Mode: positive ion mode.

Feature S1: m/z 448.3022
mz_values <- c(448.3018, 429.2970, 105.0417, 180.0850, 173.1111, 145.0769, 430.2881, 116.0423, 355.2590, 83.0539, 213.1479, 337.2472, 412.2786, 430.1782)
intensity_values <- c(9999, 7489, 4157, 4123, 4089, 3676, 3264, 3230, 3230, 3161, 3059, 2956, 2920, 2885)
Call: Precursor loses H2O to 430.2881, 2 H2O to 412.2786. tR 4.4 min.

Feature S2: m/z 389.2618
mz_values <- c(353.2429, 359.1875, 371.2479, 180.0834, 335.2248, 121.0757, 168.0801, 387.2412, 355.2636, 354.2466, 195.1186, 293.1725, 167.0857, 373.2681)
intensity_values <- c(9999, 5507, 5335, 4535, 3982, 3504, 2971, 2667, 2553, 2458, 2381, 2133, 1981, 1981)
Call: Precursor loses H2O to 371.2479. Fragments with one fitting formula: 121.0757 C7H9N2+. tR 4.7 min.

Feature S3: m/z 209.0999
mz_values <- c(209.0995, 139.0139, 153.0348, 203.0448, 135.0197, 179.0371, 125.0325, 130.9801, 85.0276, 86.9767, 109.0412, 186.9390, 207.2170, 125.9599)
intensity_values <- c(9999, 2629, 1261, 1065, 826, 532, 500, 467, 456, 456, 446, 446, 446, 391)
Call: No annotation. tR 4.7 min.

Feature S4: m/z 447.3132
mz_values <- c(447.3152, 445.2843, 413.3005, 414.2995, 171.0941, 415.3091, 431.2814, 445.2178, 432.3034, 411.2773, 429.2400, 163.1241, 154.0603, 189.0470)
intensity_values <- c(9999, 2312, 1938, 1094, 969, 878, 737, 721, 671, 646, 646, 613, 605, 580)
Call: Fragments with one fitting formula: 154.0603 C6H8N3O2+. tR 4.8 min.

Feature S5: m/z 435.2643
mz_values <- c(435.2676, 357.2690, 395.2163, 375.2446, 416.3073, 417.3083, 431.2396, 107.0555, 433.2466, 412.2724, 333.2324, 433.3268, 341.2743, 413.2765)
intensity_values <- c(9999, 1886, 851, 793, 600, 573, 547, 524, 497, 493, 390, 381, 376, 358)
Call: Unassigned. tR 5.2 min.

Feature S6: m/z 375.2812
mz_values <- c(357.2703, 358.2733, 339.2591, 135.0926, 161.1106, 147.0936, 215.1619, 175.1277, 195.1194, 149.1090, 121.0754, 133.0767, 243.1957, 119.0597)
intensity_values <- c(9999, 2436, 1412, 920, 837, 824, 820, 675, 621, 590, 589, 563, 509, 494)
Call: Precursor loses 2 H2O to 339.2591. Fragments with one fitting formula: 121.0754 C7H9N2+. tR 5.3 min.

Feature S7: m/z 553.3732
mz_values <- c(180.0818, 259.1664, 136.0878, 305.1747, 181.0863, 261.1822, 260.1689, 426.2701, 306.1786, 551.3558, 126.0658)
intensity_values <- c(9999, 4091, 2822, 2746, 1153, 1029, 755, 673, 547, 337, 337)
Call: Not annotated. tR 5.3 min.

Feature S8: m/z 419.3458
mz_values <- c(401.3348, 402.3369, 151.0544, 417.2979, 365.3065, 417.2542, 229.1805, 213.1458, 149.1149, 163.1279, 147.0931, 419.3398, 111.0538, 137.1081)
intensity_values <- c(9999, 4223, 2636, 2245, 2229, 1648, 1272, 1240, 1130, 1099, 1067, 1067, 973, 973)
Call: Fragments with one fitting formula: 137.1081 C8H13N2+. tR 5.4 min.

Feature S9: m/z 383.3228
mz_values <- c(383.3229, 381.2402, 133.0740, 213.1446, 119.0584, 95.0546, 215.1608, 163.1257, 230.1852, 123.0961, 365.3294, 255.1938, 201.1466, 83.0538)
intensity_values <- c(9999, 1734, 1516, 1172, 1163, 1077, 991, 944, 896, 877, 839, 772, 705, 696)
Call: Unassigned. tR 5.4 min.

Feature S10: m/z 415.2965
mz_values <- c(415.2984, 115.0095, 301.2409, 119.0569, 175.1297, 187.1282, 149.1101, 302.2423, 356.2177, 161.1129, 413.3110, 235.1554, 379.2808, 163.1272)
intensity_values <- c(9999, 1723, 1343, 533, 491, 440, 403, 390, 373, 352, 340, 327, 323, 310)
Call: Unassigned. tR 5.8 min.

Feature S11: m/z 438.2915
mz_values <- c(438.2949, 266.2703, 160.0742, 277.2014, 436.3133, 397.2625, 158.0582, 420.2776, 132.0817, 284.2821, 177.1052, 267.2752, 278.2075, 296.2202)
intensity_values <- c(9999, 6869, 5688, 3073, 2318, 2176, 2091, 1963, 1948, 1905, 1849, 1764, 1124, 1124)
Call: Precursor loses H2O to 420.2776. tR 5.9 min.

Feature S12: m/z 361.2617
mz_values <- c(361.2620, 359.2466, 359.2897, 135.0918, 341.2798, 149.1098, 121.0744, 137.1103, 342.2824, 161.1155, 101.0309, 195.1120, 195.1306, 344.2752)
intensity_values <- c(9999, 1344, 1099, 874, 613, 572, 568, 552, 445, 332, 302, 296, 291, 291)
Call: Fragments with one fitting formula: 135.0918 C8H11N2+. tR 6.2 min.

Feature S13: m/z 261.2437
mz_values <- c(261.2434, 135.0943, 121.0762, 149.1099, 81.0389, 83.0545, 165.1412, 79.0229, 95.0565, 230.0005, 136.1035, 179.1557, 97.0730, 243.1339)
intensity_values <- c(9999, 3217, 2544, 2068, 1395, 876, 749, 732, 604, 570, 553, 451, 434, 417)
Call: No confident match or formula. tR 6.4 min.

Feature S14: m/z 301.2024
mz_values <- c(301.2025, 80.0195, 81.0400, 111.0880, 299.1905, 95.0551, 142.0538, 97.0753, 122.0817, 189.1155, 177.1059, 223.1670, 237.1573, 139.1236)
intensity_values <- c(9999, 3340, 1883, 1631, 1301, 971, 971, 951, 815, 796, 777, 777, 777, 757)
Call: Fragments with one fitting formula: 139.1236 C8H15N2+, 122.0817 C4H12NO3+, 97.0753 C5H9N2+. tR 6.8 min.

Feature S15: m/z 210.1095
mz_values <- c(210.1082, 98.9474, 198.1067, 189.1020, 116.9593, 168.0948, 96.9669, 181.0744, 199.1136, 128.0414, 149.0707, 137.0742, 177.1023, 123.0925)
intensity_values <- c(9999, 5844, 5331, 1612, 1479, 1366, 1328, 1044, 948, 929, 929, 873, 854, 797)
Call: Unassigned. tR 7.2 min.

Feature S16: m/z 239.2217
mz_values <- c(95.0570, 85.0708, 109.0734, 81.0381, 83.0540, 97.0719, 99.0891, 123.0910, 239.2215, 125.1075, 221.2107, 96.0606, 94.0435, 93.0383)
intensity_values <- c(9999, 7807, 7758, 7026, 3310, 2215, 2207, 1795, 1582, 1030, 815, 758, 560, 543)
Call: Fragments with one fitting formula: 125.1075 C7H13N2+, 123.0910 C7H11N2+. tR 7.4 min.

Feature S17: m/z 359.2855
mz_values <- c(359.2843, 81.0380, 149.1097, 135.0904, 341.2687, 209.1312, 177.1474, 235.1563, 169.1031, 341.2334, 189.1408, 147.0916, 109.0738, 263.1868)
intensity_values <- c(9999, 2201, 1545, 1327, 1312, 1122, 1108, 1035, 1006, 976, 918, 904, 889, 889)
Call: Fragments with one fitting formula: 147.0916 C9H11N2+. tR 7.8 min.

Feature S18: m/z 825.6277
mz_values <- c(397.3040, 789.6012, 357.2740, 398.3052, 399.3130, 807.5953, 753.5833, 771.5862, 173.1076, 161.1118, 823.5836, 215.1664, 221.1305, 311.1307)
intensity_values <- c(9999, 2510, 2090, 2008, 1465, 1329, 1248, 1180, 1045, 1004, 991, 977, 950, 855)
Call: Precursor loses 2 H2O to 789.6012. Fragments with one fitting formula: 173.1076 C11H13N2+. tR 7.9 min.

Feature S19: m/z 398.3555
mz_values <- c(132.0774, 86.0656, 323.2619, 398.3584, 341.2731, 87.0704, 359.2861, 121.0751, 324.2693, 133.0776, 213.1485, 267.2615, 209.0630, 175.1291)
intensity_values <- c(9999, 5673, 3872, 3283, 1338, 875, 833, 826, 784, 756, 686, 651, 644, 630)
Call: Fragments with one fitting formula: 121.0751 C7H9N2+. tR 7.9 min.

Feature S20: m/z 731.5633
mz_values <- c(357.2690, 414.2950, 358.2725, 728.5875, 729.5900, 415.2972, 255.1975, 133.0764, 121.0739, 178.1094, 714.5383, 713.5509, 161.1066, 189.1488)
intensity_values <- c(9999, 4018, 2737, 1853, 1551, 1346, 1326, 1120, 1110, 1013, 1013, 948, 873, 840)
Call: Fragments with one fitting formula: 161.1066 C10H13N2+, 133.0764 C8H9N2+. tR 8.1 min.

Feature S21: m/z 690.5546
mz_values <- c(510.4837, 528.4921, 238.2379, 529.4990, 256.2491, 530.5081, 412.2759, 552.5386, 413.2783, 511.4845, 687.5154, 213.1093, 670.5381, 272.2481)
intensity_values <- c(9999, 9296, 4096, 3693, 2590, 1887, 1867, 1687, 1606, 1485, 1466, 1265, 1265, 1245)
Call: Ion formula probably C38H76NO9+. A better scan would help confirm this. tR 8.4 min.

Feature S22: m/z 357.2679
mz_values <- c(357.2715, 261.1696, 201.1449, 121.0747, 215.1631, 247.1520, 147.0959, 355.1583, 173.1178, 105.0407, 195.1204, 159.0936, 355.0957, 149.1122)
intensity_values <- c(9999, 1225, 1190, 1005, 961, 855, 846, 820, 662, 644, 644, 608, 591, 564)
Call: No confident match or formula. tR 9.7 min.

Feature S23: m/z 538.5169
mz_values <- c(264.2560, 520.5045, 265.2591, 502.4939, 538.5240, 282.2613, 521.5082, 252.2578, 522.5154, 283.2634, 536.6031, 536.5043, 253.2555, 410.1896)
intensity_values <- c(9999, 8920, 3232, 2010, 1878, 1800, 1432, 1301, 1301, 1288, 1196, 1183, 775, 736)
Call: Precursor loses H2O to 520.5045, 2 H2O to 502.4939. tR 9.7 min.

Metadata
Organism or sample type: Homo sapiens
Instrument: maXis
Treatment: storage in 95% ethanol
Material: feces on swab
Project: 20200205 FecalKit LCMS Evaluation
Keywords: fecal, swabs
